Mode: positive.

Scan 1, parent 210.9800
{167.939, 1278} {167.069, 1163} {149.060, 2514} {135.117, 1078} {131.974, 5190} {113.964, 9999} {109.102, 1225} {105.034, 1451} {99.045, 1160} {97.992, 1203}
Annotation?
Unknown. Retention time: 7 s.

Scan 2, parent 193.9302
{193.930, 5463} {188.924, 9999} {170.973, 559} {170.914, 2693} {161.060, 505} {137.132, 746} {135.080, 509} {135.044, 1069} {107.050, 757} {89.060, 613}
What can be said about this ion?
Unassigned. Retention time: 9 s.

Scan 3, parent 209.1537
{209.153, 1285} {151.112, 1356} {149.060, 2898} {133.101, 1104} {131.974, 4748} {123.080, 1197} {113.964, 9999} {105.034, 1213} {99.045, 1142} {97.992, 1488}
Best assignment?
Ion C13H21O2+, likely [M+H]+ of C13H20O2; structure open. Much of the strong signal is not assigned to this ion. Retention time: 10 s.

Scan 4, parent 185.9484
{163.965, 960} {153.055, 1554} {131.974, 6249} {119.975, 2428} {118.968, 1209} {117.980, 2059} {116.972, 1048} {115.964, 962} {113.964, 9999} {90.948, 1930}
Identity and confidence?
Likely inorganic or metal-containing ion. Retention time: 10 s.

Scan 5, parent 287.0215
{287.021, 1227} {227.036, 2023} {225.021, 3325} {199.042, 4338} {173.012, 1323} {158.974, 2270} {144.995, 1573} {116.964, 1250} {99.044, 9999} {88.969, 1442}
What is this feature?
Likely metal adduct ion. Retention time: 33 s.

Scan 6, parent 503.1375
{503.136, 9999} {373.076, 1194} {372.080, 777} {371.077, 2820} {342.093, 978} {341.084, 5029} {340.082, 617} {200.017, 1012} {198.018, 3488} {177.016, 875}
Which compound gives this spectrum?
Ion C19H28NaO14+, likely [M+Na]+ of C19H28O14; structure open. Likely class: Organooxygen compounds. A better scan would help confirm this. Retention time: 34 s.
Peaks:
177.016 C7H6NaO4+
341.084 C13H18NaO9+
503.136 precursor
Candidates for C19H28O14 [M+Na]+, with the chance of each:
COc1cc(O)cc(OC2OC(CO)C(O)C(O)C2O)c1OC1OC(CO)C(O)C(O)C1O (in silico) 0.09
COc1c(OC2OC(CO)C(O)C(O)C2O)ccc(OC2OC(CO)C(O)C(O)C2O)c1O (in silico) 0.03
COc1cc(OC2OC(CO)C(O)C(O)C2O)cc(O)c1OC1OC(CO)C(O)C(O)C1O (in silico) 0.03
other 0.85

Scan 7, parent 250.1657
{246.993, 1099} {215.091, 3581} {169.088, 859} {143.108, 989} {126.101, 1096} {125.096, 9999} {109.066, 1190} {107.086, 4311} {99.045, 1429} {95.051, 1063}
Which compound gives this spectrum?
Tentative composition C11H24NO5+. Retention time: 44 s.
Peaks:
99.045 C5H7O2+
107.086 C8H11+

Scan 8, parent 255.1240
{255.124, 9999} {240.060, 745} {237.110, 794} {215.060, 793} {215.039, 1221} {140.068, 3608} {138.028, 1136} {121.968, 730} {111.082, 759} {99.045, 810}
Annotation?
Low-mass fragments fit 99.045 C5H7O2+. Retention time: 57 s.

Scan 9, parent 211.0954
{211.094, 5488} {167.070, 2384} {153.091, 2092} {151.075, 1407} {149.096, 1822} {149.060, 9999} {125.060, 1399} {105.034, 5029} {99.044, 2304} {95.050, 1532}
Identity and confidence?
Neutral losses: C2H4O2 to 151.075. Tentative formulas, best first: C11H15O4+ (100% of fragment height). Assuming C11H15O4+: fragments: 167.070 C9H11O3+, 151.075 C9H11O2+, 149.060 C9H9O2+, 125.060 C7H9O2+, 105.034 C7H5O+, 99.044 C5H7O2+, 95.050 C6H7O+. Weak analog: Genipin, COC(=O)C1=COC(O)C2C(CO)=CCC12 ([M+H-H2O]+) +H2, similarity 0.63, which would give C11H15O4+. Retention time: 77 s.

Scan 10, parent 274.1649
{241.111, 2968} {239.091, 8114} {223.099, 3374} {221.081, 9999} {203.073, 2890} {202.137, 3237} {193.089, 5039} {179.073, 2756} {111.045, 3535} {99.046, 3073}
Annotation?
Unassigned. Retention time: 80 s.

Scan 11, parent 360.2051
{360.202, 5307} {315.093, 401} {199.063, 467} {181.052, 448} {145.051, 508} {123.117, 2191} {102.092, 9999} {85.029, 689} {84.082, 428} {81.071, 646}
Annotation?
Low-mass fragments fit 123.117 C9H15+, 102.092 C5H12NO+, 85.029 C4H5O2+. Retention time: 86 s.

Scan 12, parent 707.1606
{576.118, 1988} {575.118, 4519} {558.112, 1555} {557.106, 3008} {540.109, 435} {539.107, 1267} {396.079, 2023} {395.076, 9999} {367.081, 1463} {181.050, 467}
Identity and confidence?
Tentative composition C35H31O16+. Retention time: 94 s.
Peaks:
181.050 C9H9O4+
367.081 C20H15O7+
395.076 C21H15O8+
557.106 C30H21O11+
575.118 C30H23O12+

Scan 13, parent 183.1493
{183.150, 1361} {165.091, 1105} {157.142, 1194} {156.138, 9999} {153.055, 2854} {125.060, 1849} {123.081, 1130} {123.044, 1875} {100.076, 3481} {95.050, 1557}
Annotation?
Ion C10H19N2O+, likely [M+H]+ of C10H18N2O; structure open. Retention time: 177 s.
Peaks:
95.050 C6H7O+
100.076 C5H10NO+
156.138 C9H18NO+
183.150 precursor

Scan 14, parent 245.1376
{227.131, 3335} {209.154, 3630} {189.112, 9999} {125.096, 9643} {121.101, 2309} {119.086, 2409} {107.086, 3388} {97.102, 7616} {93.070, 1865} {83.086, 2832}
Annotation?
Tentative composition C12H21O5+. A better scan would help confirm this. Retention time: 185 s.
Peaks:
83.086 C6H11+
93.070 C7H9+
97.102 C7H13+
107.086 C8H11+
119.086 C9H11+
189.112 C9H17O4+

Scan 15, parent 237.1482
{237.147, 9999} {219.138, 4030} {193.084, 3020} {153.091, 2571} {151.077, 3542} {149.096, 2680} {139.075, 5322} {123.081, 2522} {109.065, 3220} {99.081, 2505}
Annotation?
Ion C14H21O3+, likely [M+H]+ of C14H20O3; structure open. Retention time: 189 s.
Peaks:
99.081 C6H11O+
109.065 C7H9O+
139.075 C8H11O2+
219.138 C14H19O2+
237.147 precursor
Candidates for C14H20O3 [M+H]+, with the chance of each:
CC(=O)C=C(C)C12OOC(C=C1C)CC2(C)C 0.10
other 0.90

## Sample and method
Source given for the study: drinking fountain
Instrument: Q Exactive
Preparation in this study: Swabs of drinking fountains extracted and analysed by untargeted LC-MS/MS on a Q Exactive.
Setting: public drinking fountain
Material: drinking fountain swab
Dataset: Wide MS Course Human Habitat Group 5
Tags: Metabolomics, Meta-metabolimcs
